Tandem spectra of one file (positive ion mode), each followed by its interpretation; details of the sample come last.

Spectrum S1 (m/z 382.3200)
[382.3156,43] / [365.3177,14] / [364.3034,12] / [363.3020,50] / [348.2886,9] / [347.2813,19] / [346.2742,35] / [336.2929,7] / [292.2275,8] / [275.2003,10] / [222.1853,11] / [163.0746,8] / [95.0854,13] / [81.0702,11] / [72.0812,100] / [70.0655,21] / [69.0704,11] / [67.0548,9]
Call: By mass alone: 95.0854 C7H11+, 81.0702 C6H9+, 72.0812 C4H10N+, 70.0655 C4H8N+, 69.0704 C5H9+, 67.0548 C5H7+. Commonly read as 70.0655 (proline immonium), though other structures fit. Formula: undetermined. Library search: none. Retention time: 283 s.

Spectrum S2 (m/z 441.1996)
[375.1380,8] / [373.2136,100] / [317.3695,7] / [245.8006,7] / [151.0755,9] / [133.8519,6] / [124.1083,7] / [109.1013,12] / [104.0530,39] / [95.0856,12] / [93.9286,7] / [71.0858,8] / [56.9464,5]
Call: By mass alone: 109.1013 C8H13+, 95.0856 C7H11+, 71.0858 C5H11+. Formula: undetermined. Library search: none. Retention time: 462 s.

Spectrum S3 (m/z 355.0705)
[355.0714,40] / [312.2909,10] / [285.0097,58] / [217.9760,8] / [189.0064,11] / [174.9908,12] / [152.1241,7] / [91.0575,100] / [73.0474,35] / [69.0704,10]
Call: Likely siloxane background ion. Estimated probability 0.95. Retention time: 491 s.

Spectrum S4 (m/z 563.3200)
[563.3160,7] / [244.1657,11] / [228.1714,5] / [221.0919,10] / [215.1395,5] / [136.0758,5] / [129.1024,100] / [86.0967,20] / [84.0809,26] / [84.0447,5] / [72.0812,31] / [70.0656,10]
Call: Tentative composition C27H43N6O7+. This ion alone may not settle the call. Estimated probability 0.72. Retention time: 32 s.
Peak formulas, by exact mass: 70.0656: C4H8N+ | 72.0812: C4H10N+ | 84.0447: C4H6NO+ | 84.0809: C5H10N+ | 86.0967: C5H12N+ | 129.1024: C6H13N2O+ | 136.0758: C8H10NO+ | 215.1395: C10H19N2O3+ | 221.0919: C11H13N2O3+ | 228.1714: C11H22N3O2+ | 244.1657: C11H22N3O3+ | 563.3160: C27H43N6O7+ precursor

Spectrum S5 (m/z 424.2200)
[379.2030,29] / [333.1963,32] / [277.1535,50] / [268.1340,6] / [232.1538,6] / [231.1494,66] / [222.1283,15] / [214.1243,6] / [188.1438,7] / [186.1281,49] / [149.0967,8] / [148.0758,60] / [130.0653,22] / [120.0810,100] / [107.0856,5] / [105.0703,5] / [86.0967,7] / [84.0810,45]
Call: By mass alone: 149.0967 C10H13O+, 130.0653 C9H8N+, 120.0810 C8H10N+, 105.0703 C8H9+, 86.0967 C5H12N+, 84.0810 C5H10N+. Commonly read as 130.0653 (indole methylene), 120.0810 (phenylalanine immonium), 84.0810 (lysine or pipecolate immonium), though other structures fit. Formula: undetermined. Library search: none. Retention time: 309 s.

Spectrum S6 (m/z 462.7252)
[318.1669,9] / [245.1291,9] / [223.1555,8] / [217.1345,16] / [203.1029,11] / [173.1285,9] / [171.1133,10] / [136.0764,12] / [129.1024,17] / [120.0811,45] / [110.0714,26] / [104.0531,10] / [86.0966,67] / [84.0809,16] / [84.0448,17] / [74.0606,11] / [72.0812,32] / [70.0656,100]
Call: By mass alone: 171.1133 C8H15N2O2+, 136.0764 C8H10NO+, 129.1024 C6H13N2O+, 120.0811 C8H10N+, 110.0714 C5H8N3+, 86.0966 C5H12N+, 84.0809 C5H10N+, 84.0448 C4H6NO+, 74.0606 C3H8NO+, 72.0812 C4H10N+, 70.0656 C4H8N+. Commonly read as 120.0811 (phenylalanine immonium), 110.0714 (histidine immonium), 86.0966 (leucine or isoleucine immonium), though other structures fit. Formula: undetermined. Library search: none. Retention time: 136 s.

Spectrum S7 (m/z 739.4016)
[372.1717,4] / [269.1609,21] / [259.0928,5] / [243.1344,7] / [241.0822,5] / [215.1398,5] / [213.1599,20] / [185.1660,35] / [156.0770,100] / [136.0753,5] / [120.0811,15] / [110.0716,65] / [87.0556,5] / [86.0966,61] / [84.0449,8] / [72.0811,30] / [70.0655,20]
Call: By mass alone: 156.0770 C6H10N3O2+, 120.0811 C8H10N+, 110.0716 C5H8N3+, 86.0966 C5H12N+, 84.0449 C4H6NO+, 72.0811 C4H10N+, 70.0655 C4H8N+. Commonly read as 120.0811 (phenylalanine immonium), 110.0716 (histidine immonium), 86.0966 (leucine or isoleucine immonium), though other structures fit. Formula: undetermined. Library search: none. Retention time: 141 s.

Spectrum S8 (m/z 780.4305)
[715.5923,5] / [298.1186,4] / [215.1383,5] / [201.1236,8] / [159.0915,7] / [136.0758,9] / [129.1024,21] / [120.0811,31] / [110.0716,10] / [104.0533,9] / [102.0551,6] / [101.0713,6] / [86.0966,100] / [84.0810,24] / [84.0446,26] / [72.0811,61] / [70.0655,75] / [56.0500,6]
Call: By mass alone: 159.0915 C10H11N2+, 129.1024 C6H13N2O+, 120.0811 C8H10N+, 110.0716 C5H8N3+, 102.0551 C4H8NO2+, 101.0713 C4H9N2O+, 86.0966 C5H12N+, 84.0810 C5H10N+, 84.0446 C4H6NO+, 72.0811 C4H10N+, 70.0655 C4H8N+, 56.0500 C3H6N+. Commonly read as 120.0811 (phenylalanine immonium), 86.0966 (leucine or isoleucine immonium), 84.0810 (lysine or pipecolate immonium), though other structures fit. Formula: undetermined. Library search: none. Retention time: 230 s.

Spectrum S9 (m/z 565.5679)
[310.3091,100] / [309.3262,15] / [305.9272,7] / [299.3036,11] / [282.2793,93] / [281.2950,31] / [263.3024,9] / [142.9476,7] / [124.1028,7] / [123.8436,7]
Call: Tentative composition C36H73N2O2+. This spectrum alone may not be enough to confirm it. Estimated probability 0.82. Retention time: 478 s.
Ranked candidates for C36H72N2O2 [M+H]+: N-[2-(hexadecanoylamino)ethyl]octadecanamide, CCCCCCCCCCCCCCCCCC(=O)NCCNC(=O)CCCCCCCCCCCCCCC (11%) | CCCCCCCCCCCCCCCC(=O)NCCN(CC)C(=O)CCCCCCCCCCCCCCC (in silico) (5%) | other (84%)
Peak formulas, by exact mass: 281.2950: C18H37N2+ | 282.2793: C18H36NO+ | 309.3262: C20H41N2+

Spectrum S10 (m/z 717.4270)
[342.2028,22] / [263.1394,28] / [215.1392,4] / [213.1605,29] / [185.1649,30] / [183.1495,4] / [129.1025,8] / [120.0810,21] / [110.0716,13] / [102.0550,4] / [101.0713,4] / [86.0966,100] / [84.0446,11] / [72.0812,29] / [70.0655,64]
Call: By mass alone: 129.1025 C6H13N2O+, 120.0810 C8H10N+, 110.0716 C5H8N3+, 86.0966 C5H12N+, 84.0446 C4H6NO+, 72.0812 C4H10N+, 70.0655 C4H8N+. Commonly read as 120.0810 (phenylalanine immonium), 86.0966 (leucine or isoleucine immonium), 70.0655 (proline immonium), though other structures fit. Formula: undetermined. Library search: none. Retention time: 223 s.

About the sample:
Species: Mus musculus
Mass spectrometer: Q Exactive
Method: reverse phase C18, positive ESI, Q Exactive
Extract: methanol-water (1:1)
Material: colon
Data set: ABX 3D Mouse Plates 1-16
Keywords: 3DMouse
